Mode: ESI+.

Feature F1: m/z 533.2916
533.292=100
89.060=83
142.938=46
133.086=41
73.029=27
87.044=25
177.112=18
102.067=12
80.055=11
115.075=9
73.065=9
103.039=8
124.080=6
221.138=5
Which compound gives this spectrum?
Ion formula probably C24H46NaO11+. This ion alone may not settle the call. Observed at 255 s.
Peak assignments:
- 73.029 C3H5O2+
- 73.065 C4H9O+
- 87.044 C4H7O2+
- 89.060 C4H9O2+
- 103.039 C4H7O3+
- 115.075 C6H11O2+
- 177.112 C8H17O4+
- 221.138 C10H21O5+
- 533.292 C24H46NaO11+ precursor

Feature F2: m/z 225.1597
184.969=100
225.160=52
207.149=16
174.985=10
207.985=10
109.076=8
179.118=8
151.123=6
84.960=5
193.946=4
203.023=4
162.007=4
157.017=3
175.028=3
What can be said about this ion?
The ion is C12H21N2O2+. This scan alone may not settle the call. Much of the strong signal is not assigned to this ion. Observed at 149 s.

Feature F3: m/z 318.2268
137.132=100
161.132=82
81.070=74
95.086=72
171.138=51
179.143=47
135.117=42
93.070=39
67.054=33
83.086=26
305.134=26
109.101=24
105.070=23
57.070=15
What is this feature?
C16H32NO5+; most likely C16H28O5 as [M+NH4]+. No structure assigned. This scan alone may not settle the call. Observed at 269 s.
Peak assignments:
- 57.070 C4H9+
- 67.054 C5H7+
- 81.070 C6H9+
- 83.086 C6H11+
- 93.070 C7H9+
- 95.086 C7H11+
- 105.070 C8H9+
- 109.101 C8H13+
- 135.117 C10H15+
- 137.132 C10H17+
- 161.132 C12H17+
- 171.138 C10H19O2+

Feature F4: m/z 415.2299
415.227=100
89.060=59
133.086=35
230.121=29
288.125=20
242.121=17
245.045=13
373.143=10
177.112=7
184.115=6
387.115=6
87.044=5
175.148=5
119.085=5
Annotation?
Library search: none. No confident formula. By mass alone: 119.085 C9H11+, 89.060 C4H9O2+, 87.044 C4H7O2+. Possible markers: 89.060 (polyethylene glycol unit). Observed at 284 s.

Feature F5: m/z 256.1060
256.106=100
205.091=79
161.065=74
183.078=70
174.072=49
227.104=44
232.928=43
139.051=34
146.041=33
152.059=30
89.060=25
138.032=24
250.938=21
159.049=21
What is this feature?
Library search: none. No confident formula. By mass alone: 89.060 C4H9O2+. Possible markers: 89.060 (polyethylene glycol unit). Observed at 162 s.

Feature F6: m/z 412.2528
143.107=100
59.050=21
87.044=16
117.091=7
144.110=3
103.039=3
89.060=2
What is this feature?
C18H38NO9+; most likely C18H34O9 as [M+NH4]+. No structure assigned. Observed at 262 s.
Peak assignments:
- 59.050 C3H7O+
- 87.044 C4H7O2+
- 117.091 C6H13O2+
- 143.107 C8H15O2+

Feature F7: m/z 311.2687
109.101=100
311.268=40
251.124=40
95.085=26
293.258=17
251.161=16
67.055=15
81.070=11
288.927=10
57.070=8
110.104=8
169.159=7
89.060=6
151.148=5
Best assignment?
Ion formula probably C18H35N2O2+. Observed at 286 s.
Peak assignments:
- 57.070 C4H9+
- 67.055 C5H7+
- 81.070 C6H9+
- 95.085 C7H11+
- 109.101 C8H13+
- 151.148 C11H19+
- 169.159 C11H21O+
- 293.258 C18H33N2O+
- 311.268 C18H35N2O2+ precursor

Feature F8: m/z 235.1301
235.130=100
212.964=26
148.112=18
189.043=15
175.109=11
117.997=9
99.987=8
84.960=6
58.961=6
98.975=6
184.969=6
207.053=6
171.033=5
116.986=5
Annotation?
Ion formula probably C12H20NaO3+. Observed at 279 s.

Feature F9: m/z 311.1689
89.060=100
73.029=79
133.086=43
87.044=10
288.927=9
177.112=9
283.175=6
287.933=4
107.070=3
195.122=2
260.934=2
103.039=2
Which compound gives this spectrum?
Likely O=COCCOCCOCCOCCOCCOCCO (C13H26O8, [M+H]+). Class: Carboxylic acids and derivatives. Observed at 135 s.
Peak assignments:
- 73.029 C3H5O2+
- 87.044 C4H7O2+
- 89.060 C4H9O2+
- 177.112 C8H17O4+
- 283.175 C12H27O7+
Ranked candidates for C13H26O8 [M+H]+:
- O=COCCOCCOCCOCCOCCOCCO 71%
- O=C(O)CCOCCOCCOCCOCCOCCO 3%
- not listed 26%

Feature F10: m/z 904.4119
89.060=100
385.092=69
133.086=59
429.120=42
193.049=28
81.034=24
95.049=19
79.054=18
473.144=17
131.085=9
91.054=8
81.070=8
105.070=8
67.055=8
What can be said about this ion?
Ion formula probably C42H66NO20+. Observed at 287 s.
Peak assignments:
- 67.055 C5H7+
- 79.054 C6H7+
- 81.034 C5H5O+
- 81.070 C6H9+
- 89.060 C4H9O2+
- 91.054 C7H7+
- 95.049 C6H7O+
- 105.070 C8H9+
- 131.085 C10H11+
- 193.049 C10H9O4+
- 385.092 C20H17O8+
- 429.120 C25H19NO6+•
- 473.144 C24H25O10+

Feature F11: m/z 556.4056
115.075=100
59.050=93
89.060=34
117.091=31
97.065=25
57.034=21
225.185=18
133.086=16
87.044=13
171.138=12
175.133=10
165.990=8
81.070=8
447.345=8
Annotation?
C27H58NO10+; most likely C27H54O10 as [M+NH4]+. No structure assigned. Observed at 299 s.
Peak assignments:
- 57.034 C3H5O+
- 59.050 C3H7O+
- 81.070 C6H9+
- 87.044 C4H7O2+
- 89.060 C4H9O2+
- 97.065 C6H9O+
- 115.075 C6H11O2+
- 117.091 C6H13O2+
- 171.138 C10H19O2+
- 175.133 C9H19O3+
- 225.185 C14H25O2+
Ranked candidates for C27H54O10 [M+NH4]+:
- CC(O)COC(C)COC(C)COC(C)COC(C)COC(C)COC(C)COC(C)COCC1CO1 (in silico) 11%
- CC(CO)OCC(C)OCC(C)OCC(C)OCC(C)OCC(C)OCC(C)OCC(C)OCC1CO1 (in silico) 3%
- not listed 86%

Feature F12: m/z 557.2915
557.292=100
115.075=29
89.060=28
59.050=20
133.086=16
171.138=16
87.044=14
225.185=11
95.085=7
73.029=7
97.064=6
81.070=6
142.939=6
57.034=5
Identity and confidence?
Ion formula probably C26H46NaO11+. This ion alone may not settle the call. Observed at 301 s.
Peak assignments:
- 57.034 C3H5O+
- 59.050 C3H7O+
- 73.029 C3H5O2+
- 81.070 C6H9+
- 87.044 C4H7O2+
- 89.060 C4H9O2+
- 95.085 C7H11+
- 97.064 C6H9O+
- 115.075 C6H11O2+
- 171.138 C10H19O2+
- 225.185 C14H25O2+
- 557.292 C26H46NaO11+ precursor

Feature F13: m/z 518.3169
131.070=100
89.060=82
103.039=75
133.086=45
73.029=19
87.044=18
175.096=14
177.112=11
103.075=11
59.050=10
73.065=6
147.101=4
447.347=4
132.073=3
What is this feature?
C22H48NO12+; most likely C22H44O12 as [M+NH4]+. No structure assigned. Observed at 199 s.
Peak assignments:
- 59.050 C3H7O+
- 73.029 C3H5O2+
- 73.065 C4H9O+
- 87.044 C4H7O2+
- 89.060 C4H9O2+
- 103.039 C4H7O3+
- 103.075 C5H11O2+
- 131.070 C6H11O3+
- 147.101 C7H15O3+
- 175.096 C8H15O4+
- 177.112 C8H17O4+
Ranked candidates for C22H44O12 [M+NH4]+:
- CCOC(=O)COCCOCCOCCOCCOCCOCCOCCOCCOCCO (in silico) 20%
- COC(=O)CCOCCOCCOCCOCCOCCOCCOCCOCCOCCO 3%
- not listed 77%

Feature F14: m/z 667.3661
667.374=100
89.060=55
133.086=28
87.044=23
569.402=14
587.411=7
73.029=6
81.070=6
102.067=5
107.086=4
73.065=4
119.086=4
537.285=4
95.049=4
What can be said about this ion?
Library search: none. No confident formula. Neutral losses: SO3 to 587.411. By mass alone: 119.086 C9H11+, 107.086 C8H11+, 95.049 C6H7O+, 89.060 C4H9O2+, 87.044 C4H7O2+, 81.070 C6H9+, 73.065 C4H9O+, 73.029 C3H5O2+. Possible markers: 89.060 (polyethylene glycol unit). Observed at 314 s.

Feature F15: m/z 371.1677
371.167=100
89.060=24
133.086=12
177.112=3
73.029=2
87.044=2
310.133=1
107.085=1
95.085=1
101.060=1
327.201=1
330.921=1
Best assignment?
Ion formula probably C16H28NaO8+. This ion alone may not settle the call. Observed at 247 s.
Peak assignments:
- 73.029 C3H5O2+
- 87.044 C4H7O2+
- 89.060 C4H9O2+
- 95.085 C7H11+
- 101.060 C5H9O2+
- 107.085 C8H11+
- 177.112 C8H17O4+
- 371.167 C16H28NaO8+ precursor

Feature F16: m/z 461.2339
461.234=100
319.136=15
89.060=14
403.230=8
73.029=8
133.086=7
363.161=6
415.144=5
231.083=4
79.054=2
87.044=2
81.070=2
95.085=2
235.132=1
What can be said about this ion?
Ion formula probably C20H38NaO10+. Observed at 265 s.
Peak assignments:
- 73.029 C3H5O2+
- 79.054 C6H7+
- 81.070 C6H9+
- 87.044 C4H7O2+
- 89.060 C4H9O2+
- 95.085 C7H11+
- 231.083 C8H16NaO6+
- 235.132 C14H19O3+
- 319.136 C12H24NaO8+
- 363.161 C14H28NaO9+
- 403.230 C18H36NaO8+
- 461.234 C20H38NaO10+ precursor
Ranked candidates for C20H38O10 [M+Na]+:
- CCCCCC(=O)OCCOCCOCCOCCOCCOCCOCC(=O)O 24%
- not listed 76%

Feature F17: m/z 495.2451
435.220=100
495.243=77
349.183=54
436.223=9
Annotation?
Ion formula probably C23H35N4O8+. This scan alone may not settle the call. Observed at 147 s.

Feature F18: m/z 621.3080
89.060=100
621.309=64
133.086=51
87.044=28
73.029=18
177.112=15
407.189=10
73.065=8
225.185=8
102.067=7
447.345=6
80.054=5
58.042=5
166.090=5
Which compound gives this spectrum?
C27H50NaO14+; most likely C27H50O14 as [M+Na]+. No structure assigned. This ion alone may not settle the call. Observed at 246 s.
Peak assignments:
- 73.029 C3H5O2+
- 73.065 C4H9O+
- 87.044 C4H7O2+
- 89.060 C4H9O2+
- 177.112 C8H17O4+
- 225.185 C14H25O2+
- 407.189 C16H32NaO10+
- 621.309 C27H50NaO14+ precursor

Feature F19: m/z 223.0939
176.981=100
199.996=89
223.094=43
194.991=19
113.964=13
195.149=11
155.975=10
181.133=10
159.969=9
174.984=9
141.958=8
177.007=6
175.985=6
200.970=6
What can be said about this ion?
Ion formula probably C10H16NaO4+. Much of the strong signal is not assigned to this ion. Observed at 201 s.

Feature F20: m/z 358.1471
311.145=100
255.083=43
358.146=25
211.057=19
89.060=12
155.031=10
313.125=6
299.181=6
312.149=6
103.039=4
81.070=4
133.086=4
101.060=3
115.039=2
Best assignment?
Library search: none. Tentative formulas, best first: C20H24NO3S+ (75% of fragment height); C14H25NNaO8+ (84% of fragment height). By mass alone: 89.060 C4H9O2+. Observed at 218 s.

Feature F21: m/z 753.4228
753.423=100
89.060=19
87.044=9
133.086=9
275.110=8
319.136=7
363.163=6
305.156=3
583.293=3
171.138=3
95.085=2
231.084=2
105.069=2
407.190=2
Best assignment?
C34H66NaO16+; most likely C34H66O16 as [M+Na]+. No structure assigned. Observed at 318 s.
Peak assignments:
- 87.044 C4H7O2+
- 89.060 C4H9O2+
- 95.085 C7H11+
- 105.069 C8H9+
- 171.138 C10H19O2+
- 231.084 C8H16NaO6+
- 275.110 C10H20NaO7+
- 305.156 C12H26NaO7+
- 319.136 C12H24NaO8+
- 363.163 C14H28NaO9+
- 407.190 C18H31O10+
- 583.293 C24H48NaO14+
- 753.423 C34H66NaO16+ precursor
Ranked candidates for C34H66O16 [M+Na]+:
- CCCCCCCC(=O)OCCOCCOCCOCCOCCOCCOCCOCCOCCOCCOCCOCCOCC(=O)O 41%
- CCCCC(CC)C(=O)OCCOCCOCCOCCOCCOCCOCCOCCOCCOCCOCCOCCOCC(=O)O 9%
- not listed 50%

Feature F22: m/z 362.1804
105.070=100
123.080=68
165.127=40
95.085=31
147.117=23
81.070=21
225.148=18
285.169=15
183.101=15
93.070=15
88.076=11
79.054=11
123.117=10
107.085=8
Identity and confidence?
C16H28NO8+; most likely C16H24O8 as [M+NH4]+. No structure assigned. This ion alone may not settle the call. Observed at 263 s.
Peak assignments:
- 79.054 C6H7+
- 81.070 C6H9+
- 93.070 C7H9+
- 95.085 C7H11+
- 105.070 C8H9+
- 107.085 C8H11+
- 123.080 C8H11O+
- 123.117 C9H15+
- 147.117 C11H15+
- 165.127 C11H17O+
- 183.101 C10H15O3+
- 225.148 C13H21O3+
- 285.169 C15H25O5+

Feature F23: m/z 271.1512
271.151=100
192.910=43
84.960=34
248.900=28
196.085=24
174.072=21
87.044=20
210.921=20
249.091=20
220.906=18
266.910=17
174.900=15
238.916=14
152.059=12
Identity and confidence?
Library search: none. No confident formula. By mass alone: 87.044 C4H7O2+. Observed at 188 s.

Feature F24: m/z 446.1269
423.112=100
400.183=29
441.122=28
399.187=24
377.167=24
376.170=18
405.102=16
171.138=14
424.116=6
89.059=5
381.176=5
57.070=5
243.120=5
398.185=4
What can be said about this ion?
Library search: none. No confident formula. By mass alone: 171.138 C10H19O2+, 89.059 C4H9O2+. Observed at 315 s.

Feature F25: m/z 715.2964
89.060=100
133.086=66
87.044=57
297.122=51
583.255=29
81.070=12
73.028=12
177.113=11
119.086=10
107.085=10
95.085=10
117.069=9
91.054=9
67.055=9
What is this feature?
C38H43N4O10+; most likely C38H42N4O10 as [M+H]+. No structure assigned. Class: Tetrapyrroles and derivatives. This scan alone may not settle the call. Observed at 285 s.
Peak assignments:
- 67.055 C5H7+
- 73.028 C3H5O2+
- 81.070 C6H9+
- 87.044 C4H7O2+
- 91.054 C7H7+
- 95.085 C7H11+
- 107.085 C8H11+
- 117.069 C9H9+
- 119.086 C9H11+
- 297.122 C14H19NO6+•
- 583.255 C33H35N4O6+

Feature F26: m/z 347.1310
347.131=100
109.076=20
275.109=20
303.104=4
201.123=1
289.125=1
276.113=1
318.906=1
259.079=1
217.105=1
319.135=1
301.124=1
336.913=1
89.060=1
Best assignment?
C13H24NaO9+; most likely C13H24O9 as [M+Na]+. No structure assigned. This scan alone may not settle the call. Observed at 134 s.
Peak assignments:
- 275.109 C10H20NaO7+
- 289.125 C11H22NaO7+
- 303.104 C11H20NaO8+
- 347.131 C13H24NaO9+ precursor

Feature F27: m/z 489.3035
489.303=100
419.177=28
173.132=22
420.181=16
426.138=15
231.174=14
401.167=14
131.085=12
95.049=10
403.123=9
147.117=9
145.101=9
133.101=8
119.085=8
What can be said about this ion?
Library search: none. No confident formula. By mass alone: 173.132 C13H17+, 147.117 C11H15+, 145.101 C11H13+, 131.085 C10H11+, 119.085 C9H11+, 95.049 C6H7O+. Observed at 330 s.

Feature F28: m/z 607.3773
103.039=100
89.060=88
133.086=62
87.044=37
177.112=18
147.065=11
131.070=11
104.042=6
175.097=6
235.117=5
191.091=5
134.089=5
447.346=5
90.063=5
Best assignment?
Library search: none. No confident formula. By mass alone: 147.065 C6H11O4+, 131.070 C6H11O3+, 103.039 C4H7O3+, 89.060 C4H9O2+, 87.044 C4H7O2+. Possible markers: 89.060 (polyethylene glycol unit). Observed at 177 s.

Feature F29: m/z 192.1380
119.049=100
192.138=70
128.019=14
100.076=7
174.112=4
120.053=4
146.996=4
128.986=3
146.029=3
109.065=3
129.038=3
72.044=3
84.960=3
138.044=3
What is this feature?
The ion is C12H18NO+. This scan alone may not settle the call. Observed at 260 s.
Peak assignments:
- 100.076 C5H10NO+
- 119.049 C8H7O+
- 192.138 C12H18NO+ precursor

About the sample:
Source: Homo sapiens
MS platform: Q Exactive
Study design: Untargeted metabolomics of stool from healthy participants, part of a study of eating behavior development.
Sample metadata: method: C18 RP-UHPLC, Q Exactive, positive mode; clinical group: healthy; material: stool; extract: ethanol-water (9:1)
Title: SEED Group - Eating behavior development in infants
Tags: Metabolomics
